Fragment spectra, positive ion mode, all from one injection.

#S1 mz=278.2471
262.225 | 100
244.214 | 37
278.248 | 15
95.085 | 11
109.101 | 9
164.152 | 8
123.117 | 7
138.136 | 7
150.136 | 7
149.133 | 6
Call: The ion is C18H32NO+. This scan alone may not settle the call. Much of the strong signal is not assigned to this ion. tR 690 s.

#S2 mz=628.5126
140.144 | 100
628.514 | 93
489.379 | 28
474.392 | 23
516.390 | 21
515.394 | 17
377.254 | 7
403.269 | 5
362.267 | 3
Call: Candidate ion formulas, none certain: C36H70NO7+ 0.83. Assuming C36H70NO7+: assigned ions: 516.390 C28H54NO7+, 515.394 C29H55O7+, 489.379 C27H53O7+, 403.269 C21H39O7+, 377.254 C19H37O7+, 140.144 C9H18N+. tR 704 s.

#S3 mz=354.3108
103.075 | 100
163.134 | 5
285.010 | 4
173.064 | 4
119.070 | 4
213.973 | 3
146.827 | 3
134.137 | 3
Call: Reads as siloxane background ion. This scan alone may not settle the call. Confidence 0.93. tR 656 s.

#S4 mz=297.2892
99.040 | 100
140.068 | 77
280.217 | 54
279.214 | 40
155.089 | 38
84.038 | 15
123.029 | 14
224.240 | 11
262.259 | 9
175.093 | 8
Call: The ion is C18H37N2O+. This scan alone may not settle the call. Much of the strong signal is not assigned to this ion. tR 576 s.

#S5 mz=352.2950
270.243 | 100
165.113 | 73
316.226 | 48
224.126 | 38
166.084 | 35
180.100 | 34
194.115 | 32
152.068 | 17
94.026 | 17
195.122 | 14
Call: The ion is C20H38N3O2+. This scan alone may not settle the call. tR 599 s.

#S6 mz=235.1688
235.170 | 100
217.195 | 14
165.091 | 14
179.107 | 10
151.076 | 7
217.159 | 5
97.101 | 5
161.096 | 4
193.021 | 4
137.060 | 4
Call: Ion C15H23O2+, likely [M+H]+ of C15H22O2; structure open. Confidence 0.94. tR 738 s.
Peak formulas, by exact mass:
- 97.101 C7H13+
- 137.060 C8H9O2+ loss of C7H14
- 151.076 C9H11O2+ loss of C6H12
- 161.096 C11H13O+ loss of C4H10O
- 165.091 C10H13O2+ loss of C5H10
- 179.107 C11H15O2+ loss of C4H8
- 217.159 C15H21O+ loss of H2O
- 235.170 C15H23O2+ precursor

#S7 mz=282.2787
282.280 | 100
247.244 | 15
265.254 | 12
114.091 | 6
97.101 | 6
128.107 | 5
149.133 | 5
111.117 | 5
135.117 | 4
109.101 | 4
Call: The ion is C18H36NO+. Confidence 0.99. tR 805 s.
Peak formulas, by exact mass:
- 97.101 C7H13+
- 109.101 C8H13+
- 111.117 C8H15+
- 114.091 C6H12NO+
- 128.107 C7H14NO+
- 135.117 C10H15+
- 149.133 C11H17+
- 282.280 C18H36NO+ precursor

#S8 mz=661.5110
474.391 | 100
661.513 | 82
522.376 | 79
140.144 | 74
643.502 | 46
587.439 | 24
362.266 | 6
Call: Candidate ion formulas, none certain: C37H70N2NaO6+ 0.12. Precursor loses H2O to 643.502. Small ions: 140.144 C9H18N+. tR 654 s.

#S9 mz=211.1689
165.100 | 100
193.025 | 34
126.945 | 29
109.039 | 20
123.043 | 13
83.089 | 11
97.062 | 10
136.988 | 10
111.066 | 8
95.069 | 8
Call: Tentative composition C13H23O2+. This scan alone may not settle the call. Much of the strong signal is not assigned to this ion. tR 695 s.

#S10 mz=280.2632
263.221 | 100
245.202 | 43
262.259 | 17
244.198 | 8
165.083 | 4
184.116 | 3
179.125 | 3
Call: Tentative composition C18H34NO+. This scan alone may not settle the call. Much of the strong signal is not assigned to this ion. tR 679 s.

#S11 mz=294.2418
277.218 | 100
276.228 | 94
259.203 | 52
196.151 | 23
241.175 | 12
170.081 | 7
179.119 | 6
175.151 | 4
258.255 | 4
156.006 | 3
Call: The ion is C18H32NO2+. tR 675 s.

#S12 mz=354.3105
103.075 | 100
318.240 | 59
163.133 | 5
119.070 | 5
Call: Reads as siloxane background ion. This scan alone may not settle the call. Confidence 0.93. tR 790 s.

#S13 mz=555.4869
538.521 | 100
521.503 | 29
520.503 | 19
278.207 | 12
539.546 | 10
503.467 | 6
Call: Tentative composition C36H63N2O2+. This scan alone may not settle the call. Much of the strong signal is not assigned to this ion. tR 693 s.

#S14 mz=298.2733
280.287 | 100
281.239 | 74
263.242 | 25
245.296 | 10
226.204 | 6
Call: The ion is C18H36NO2+. This scan alone may not settle the call. Much of the strong signal is not assigned to this ion. tR 718 s.

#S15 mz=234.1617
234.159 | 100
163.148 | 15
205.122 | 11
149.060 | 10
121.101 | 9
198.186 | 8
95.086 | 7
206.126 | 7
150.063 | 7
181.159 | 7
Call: Precursor loses HCl to 198.186. Small ions: 163.148 C12H19+, 121.101 C9H13+, 95.086 C7H11+. tR 670 s.

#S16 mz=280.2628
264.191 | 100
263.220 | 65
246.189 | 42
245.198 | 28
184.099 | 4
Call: Tentative composition C18H34NO+. Much of the strong signal is not assigned to this ion. tR 743 s.

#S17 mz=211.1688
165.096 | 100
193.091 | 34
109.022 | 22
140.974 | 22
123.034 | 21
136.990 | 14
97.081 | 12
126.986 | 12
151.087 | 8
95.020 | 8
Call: Tentative composition C13H23O2+. This scan alone may not settle the call. Much of the strong signal is not assigned to this ion. tR 635 s.

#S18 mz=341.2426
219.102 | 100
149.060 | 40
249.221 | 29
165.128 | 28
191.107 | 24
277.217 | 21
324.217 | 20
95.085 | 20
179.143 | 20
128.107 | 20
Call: Candidate ion formulas, none certain: C18H33N2O4+ 0.88. If right, neutral C18H32N2O4, [M+H]+. Assuming C18H33N2O4+: assigned ions: 324.217 C18H30NO4+, 249.221 C17H29O+, 179.143 C12H19O+, 165.128 C11H17O+, 149.060 C9H9O2+, 128.107 C7H14NO+, 95.085 C7H11+. Precursor loses NH3 to 324.217. tR 685 s.

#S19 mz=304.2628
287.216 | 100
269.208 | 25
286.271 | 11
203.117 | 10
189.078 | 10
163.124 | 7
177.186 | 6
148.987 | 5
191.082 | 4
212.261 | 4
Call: Tentative composition C20H34NO+. Much of the strong signal is not assigned to this ion. tR 788 s.

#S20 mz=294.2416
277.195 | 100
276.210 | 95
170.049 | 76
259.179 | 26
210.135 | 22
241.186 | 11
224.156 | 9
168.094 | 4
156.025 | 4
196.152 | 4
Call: Tentative composition C18H32NO2+. Much of the strong signal is not assigned to this ion. tR 746 s.

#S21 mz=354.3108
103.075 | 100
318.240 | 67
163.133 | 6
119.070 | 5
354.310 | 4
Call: Reads as siloxane background ion. This scan alone may not settle the call. Confidence 0.93. tR 725 s.

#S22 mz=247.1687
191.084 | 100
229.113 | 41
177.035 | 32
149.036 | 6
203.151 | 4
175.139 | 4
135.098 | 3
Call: The ion is C16H23O2+. This scan alone may not settle the call. Much of the strong signal is not assigned to this ion. tR 740 s.

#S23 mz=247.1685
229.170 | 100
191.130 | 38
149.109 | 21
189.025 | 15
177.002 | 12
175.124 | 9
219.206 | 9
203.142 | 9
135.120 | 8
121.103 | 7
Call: The ion is C16H23O2+. This scan alone may not settle the call. Much of the strong signal is not assigned to this ion. tR 636 s.

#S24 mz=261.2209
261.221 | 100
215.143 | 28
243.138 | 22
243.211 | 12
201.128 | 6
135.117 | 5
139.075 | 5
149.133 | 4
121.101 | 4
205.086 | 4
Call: The ion is C18H29O+. tR 617 s.

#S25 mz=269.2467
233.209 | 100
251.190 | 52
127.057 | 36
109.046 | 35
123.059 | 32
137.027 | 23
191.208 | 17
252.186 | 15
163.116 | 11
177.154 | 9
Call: The ion is C17H33O2+. This scan alone may not settle the call. Much of the strong signal is not assigned to this ion. tR 802 s.

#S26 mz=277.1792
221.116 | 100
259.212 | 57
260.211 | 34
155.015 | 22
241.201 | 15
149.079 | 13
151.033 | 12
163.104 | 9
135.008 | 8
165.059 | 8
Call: The ion is C17H25O3+. This scan alone may not settle the call. Much of the strong signal is not assigned to this ion. tR 662 s.

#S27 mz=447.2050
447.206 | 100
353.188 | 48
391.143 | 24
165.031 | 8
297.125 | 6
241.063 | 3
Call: Candidate ion formulas, none certain: C21H37O6P2+ 0.39. Precursor loses C4H8 to 391.143. tR 664 s.

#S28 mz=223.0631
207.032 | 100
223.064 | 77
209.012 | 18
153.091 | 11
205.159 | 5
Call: Reads as siloxane background ion. Confidence 0.95. tR 684 s.

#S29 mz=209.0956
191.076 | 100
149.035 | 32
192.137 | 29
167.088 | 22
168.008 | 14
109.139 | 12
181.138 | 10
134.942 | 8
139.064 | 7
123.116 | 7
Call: The ion is C15H13O+. This scan alone may not settle the call. Much of the strong signal is not assigned to this ion. tR 696 s.

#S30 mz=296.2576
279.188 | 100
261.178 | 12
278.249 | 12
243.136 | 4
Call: Tentative composition C18H34NO2+. Another ion of the same compound would help confirm this. Much of the strong signal is not assigned to this ion. tR 641 s.

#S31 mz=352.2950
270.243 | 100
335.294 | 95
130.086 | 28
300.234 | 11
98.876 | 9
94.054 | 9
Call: Tentative composition C20H38N3O2+. This scan alone may not settle the call. Confidence 0.74. tR 728 s.
Peak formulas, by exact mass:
- 130.086 C6H12NO2+
- 270.243 C16H32NO2+ loss of C4H6N2
- 335.294 C20H37N3O+•

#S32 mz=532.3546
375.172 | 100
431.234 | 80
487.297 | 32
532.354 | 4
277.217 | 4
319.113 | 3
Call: Candidate ion formulas, none certain: C31H51NO4P+ 0.75. If right, neutral C31H50NO4P, [M+H]+. Assuming C31H51NO4P+: main product ions: 487.297 C29H44O4P+, 431.234 C25H36O4P+, 375.172 C21H28O4P+. tR 756 s.

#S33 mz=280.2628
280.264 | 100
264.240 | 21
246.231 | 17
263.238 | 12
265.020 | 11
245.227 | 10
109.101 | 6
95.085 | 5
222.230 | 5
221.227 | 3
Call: Tentative composition C18H34NO+. tR 743 s.

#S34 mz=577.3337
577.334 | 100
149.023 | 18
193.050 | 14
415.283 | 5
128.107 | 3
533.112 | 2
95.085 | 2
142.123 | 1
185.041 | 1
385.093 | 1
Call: Tentative composition C30H50NaO9+. This scan alone may not settle the call. Confidence 0.70. tR 576 s.
Peak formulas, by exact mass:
- 95.085 C7H11+
- 149.023 C8H5O3+
- 193.050 C10H9O4+
- 415.283 C24H40NaO4+
- 577.334 C30H50NaO9+ precursor

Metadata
Source: Homo sapiens
Mass spectrometer: LTQ Orbitrap Velos
Sample: time: 12 hours; material: Calu-3 2B4 cells; treatment: mock infection; method: lipidomics, positive mode
Title: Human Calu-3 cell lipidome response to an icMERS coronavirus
